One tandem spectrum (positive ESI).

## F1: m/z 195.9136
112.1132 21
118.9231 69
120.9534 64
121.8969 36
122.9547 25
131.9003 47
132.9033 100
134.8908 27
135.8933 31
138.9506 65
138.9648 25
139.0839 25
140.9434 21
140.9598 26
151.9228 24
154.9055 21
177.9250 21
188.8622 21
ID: Precursor loses C2H4O2 to 135.8933. Eluted at 0.1 min. Energy setting: 15.

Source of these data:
Acquired on: Waters SYNAPT G2-S
